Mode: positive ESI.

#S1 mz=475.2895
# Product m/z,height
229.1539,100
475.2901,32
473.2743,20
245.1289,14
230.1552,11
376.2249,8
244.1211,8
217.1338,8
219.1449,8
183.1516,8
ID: Ion formula probably C23H40N4NaO5+. Another ion of the same compound would help confirm this. Observed at 3.1 min.
Fragment ions: 217.1338: C13H17N2O+; 376.2249: C20H30N3O4+ (C3H10NNaO lost); 475.2901: C23H40N4NaO5+ precursor

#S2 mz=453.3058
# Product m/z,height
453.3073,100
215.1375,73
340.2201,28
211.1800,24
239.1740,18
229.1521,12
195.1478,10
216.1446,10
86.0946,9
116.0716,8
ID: Ion formula probably C23H41N4O5+. Observed at 3.2 min.
Fragment ions: 86.0946: C5H12N+; 116.0716: C5H10NO2+; 195.1478: C11H19N2O+; 211.1800: C12H23N2O+; 215.1375: C10H19N2O3+; 229.1521: C11H21N2O3+; 239.1740: C13H23N2O2+; 340.2201: C17H30N3O4+ (C6H11NO lost); 453.3073: C23H41N4O5+ precursor

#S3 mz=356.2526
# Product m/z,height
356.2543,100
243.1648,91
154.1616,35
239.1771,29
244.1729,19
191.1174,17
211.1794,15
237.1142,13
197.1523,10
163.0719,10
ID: The ion is C18H34N3O4+. A better scan would help confirm this. Observed at 3.3 min.

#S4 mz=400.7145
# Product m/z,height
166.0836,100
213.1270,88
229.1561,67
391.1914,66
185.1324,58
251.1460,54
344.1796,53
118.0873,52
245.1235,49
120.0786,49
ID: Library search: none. No confident formula. Small ions: 118.0873 C5H12NO2+. Observed at 3.4 min.

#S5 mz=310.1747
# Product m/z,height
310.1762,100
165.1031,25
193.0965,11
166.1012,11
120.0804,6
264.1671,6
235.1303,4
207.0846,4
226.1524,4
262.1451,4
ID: Ion C15H24N3O4+, likely [M+H]+ of C15H23N3O4; structure open. Class: Carboxylic acids and derivatives. A better scan would help confirm this. Observed at 3.4 min.
Fragment ions: 120.0804: C8H10N+ (C7H14N2O4 lost); 165.1031: C9H13N2O+ (C6H11NO3 lost); 193.0965: C10H13N2O2+ (C5H11NO2 lost); 226.1524: C11H20N3O2+ (C4H4O2 lost); 235.1303: C14H19O3+ (CH5N3O lost); 310.1762: C15H24N3O4+ precursor

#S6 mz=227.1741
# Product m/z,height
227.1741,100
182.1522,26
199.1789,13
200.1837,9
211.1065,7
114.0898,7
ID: Ion C12H23N2O2+, likely [M+H]+ of C12H22N2O2; structure open. A better scan would help confirm this. Observed at 3.4 min.
Fragment ions: 114.0898: C6H12NO+ (C6H11NO lost); 182.1522: C11H20NO+ (CH3NO lost); 199.1789: C11H23N2O+ (CO lost); 227.1741: C12H23N2O2+ precursor
Structure candidates for C12H22N2O2 [M+H]+, most likely first: Cyclo(L-leucyl-leucyl), CC(C)CC1NC(=O)C(CC(C)C)NC1=O, p=25%; Cyclo-(Leu-Ile), CCC(C)C1N=C(O)C(CC(C)C)N=C1O, p=13%; cyclo(L-isoleucyl-isoleucyl), CCC(C)C1NC(=O)C(C(C)CC)NC1=O, p=7%; other, p=55%

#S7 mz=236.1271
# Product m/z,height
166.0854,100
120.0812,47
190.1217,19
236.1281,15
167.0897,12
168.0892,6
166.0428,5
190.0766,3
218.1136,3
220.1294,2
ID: Ion formula probably C13H18NO3+. Observed at 3.5 min.
Fragment ions: 120.0812: C8H10N+ (C5H8O3 lost); 166.0854: C9H12NO2+ (C4H6O lost); 190.1217: C12H16NO+ (CH2O2 lost); 236.1281: C13H18NO3+ precursor
Structure candidates for C13H17NO3 [M+H]+, most likely first: 2-(2-methylpropanoylamino)-3-phenylpropanoic acid, CC(C)C(=O)NC(Cc1ccccc1)C(=O)O, p=29%; Phe-C4:0, CCCC(=O)NC(Cc1ccccc1)C(=O)O, p=16%; other, p=55%

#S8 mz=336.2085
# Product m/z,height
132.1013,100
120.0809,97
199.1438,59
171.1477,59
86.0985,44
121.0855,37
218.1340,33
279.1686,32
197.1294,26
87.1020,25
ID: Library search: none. No confident formula. Observed at 3.5 min.

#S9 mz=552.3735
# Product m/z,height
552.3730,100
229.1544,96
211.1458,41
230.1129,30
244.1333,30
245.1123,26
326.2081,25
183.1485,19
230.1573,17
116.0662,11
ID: Ion C28H50N5O6+, likely [M+H]+ of C28H49N5O6; structure open. A better scan would help confirm this. Observed at 3.5 min.
Fragment ions: 183.1485: C10H19N2O+; 229.1544: C11H21N2O3+; 230.1129: C9H16N3O4+; 244.1333: C15H18NO2+; 245.1123: C10H17N2O5+; 326.2081: C16H28N3O4+; 552.3730: C28H50N5O6+ precursor
Structure candidates for C28H49N5O6 [M+H]+, most likely first: CC(C)CC(N)C(=O)N1CCCC1C(=O)NC(CC(C)C)C(=O)N1CCCC1C(=O)NC(CC(C)C)C(=O)O, p=9%; CCC(C)C(N)C(=O)N1CCCC1C(=O)NC(C(=O)N1CCCC1C(=O)NC(C(=O)O)C(C)CC)C(C)CC (in silico), p=3%; other, p=88%

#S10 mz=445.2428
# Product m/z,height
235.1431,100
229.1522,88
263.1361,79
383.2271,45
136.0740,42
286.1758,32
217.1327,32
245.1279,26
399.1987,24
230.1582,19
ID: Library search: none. No confident formula. Precursor loses C2H6O to 399.1987. Observed at 3.5 min.

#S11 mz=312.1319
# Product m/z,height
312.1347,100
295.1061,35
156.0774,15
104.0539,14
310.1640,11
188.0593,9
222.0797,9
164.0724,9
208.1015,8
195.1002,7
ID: Ion C17H18N3O3+, likely [M+H]+ of C17H17N3O3; structure open. A better scan would help confirm this. Observed at 3.6 min.
Fragment ions: 156.0774: C6H10N3O2+ (C11H8O lost); 195.1002: C11H15O3+ (C6H3N3 lost); 295.1061: C17H15N2O3+ (NH3 lost); 312.1347: C17H18N3O3+ precursor

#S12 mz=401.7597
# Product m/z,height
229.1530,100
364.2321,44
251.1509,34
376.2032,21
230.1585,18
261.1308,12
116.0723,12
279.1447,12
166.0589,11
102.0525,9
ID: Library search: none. No confident formula. Small ions: 116.0723 C5H10NO2+. Observed at 3.6 min.

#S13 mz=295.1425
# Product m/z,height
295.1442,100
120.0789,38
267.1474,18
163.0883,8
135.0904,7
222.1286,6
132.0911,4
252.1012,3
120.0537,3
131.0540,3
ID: Ion C18H19N2O2+, likely [M+H]+ of C18H18N2O2; structure open. A better scan would help confirm this. Observed at 3.6 min.
Fragment ions: 120.0789: C8H10N+ (C10H9NO2 lost); 135.0904: C8H11N2+ (C10H8O2 lost); 222.1286: C16H16N+ (C2H3NO2 lost); 252.1012: C16H14NO2+ (C2H5N lost); 267.1474: C17H19N2O+ (CO lost); 295.1442: C18H19N2O2+ precursor

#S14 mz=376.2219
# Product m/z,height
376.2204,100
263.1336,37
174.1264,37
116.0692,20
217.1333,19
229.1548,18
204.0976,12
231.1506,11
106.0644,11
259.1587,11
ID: Ion formula probably C20H30N3O4+. Class: Carboxylic acids and derivatives. A better scan would help confirm this. Observed at 3.6 min.
Fragment ions: 106.0644: C7H8N+; 116.0692: C5H10NO2+; 174.1264: C12H16N+; 204.0976: C7H14N3O4+ (C13H16 lost); 217.1333: C13H17N2O+ (C7H13NO3 lost); 229.1548: C11H21N2O3+ (C9H9NO lost); 231.1506: C14H19N2O+ (C6H11NO3 lost); 376.2204: C20H30N3O4+ precursor

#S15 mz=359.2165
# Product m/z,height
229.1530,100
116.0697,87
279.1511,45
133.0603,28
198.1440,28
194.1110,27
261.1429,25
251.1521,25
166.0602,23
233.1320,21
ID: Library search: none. No confident formula. Small ions: 116.0697 C5H10NO2+. Observed at 3.7 min.

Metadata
Species: Staphylococcus warneri
Acquired on: maXis
Study design: Staphylococcus strains isolated from healthy human skin were cultured and their extracts analysed by LC-MS/MS. The data were used to find non-ribosomal peptides (e.g. lugdunin) by matching spectra to genomes. Some extracts were cleaned with a phospholipid removal kit and others were not.
Medium: Tryptic Soy Broth
Material: bacterial culture supernatant extract
Extract: methanol
Setting: healthy human skin isolate
Study: Staphylococcus healthy skin isolates
